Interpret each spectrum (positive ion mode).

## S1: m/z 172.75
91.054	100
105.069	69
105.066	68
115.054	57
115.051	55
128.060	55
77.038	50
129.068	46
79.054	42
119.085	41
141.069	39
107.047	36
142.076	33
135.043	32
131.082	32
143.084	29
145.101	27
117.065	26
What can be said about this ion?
No confident match or formula. RT = 1166 s

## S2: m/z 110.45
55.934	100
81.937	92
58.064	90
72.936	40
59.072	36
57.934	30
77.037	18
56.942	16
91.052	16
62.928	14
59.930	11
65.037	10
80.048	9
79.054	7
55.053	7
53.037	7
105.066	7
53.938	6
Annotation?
Not annotated. RT = 1166 s

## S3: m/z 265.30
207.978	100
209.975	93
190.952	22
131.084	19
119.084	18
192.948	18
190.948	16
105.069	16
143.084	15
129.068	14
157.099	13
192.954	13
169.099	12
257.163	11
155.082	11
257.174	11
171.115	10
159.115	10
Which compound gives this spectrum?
Unknown. RT = 1165 s

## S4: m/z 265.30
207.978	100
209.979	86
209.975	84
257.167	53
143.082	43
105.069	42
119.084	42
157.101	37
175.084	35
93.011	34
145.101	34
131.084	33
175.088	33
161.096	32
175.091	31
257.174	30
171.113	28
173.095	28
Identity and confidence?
Unassigned. RT = 1166 s

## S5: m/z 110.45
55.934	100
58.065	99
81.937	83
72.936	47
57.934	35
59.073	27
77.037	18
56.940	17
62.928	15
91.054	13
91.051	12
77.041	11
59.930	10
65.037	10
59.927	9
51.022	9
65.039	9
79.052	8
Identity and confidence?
Unknown. RT = 1165 s

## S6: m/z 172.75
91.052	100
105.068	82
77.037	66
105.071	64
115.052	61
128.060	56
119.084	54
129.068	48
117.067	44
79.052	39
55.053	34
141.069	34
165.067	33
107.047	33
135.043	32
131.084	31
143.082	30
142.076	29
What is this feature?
Unassigned. RT = 1165 s

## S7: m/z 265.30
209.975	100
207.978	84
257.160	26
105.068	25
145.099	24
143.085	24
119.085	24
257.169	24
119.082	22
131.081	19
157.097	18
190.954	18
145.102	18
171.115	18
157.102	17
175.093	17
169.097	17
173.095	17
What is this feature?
Unknown. RT = 1166 s

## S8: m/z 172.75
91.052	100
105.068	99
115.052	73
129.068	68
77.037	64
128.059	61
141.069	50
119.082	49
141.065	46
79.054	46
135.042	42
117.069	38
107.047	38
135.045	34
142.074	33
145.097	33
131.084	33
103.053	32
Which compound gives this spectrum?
No annotation. RT = 1166 s

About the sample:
Organism listed for the study: Water
Method: in-house method, reversed-phase LC-HRMS
Material: drinking water passive sampler extract
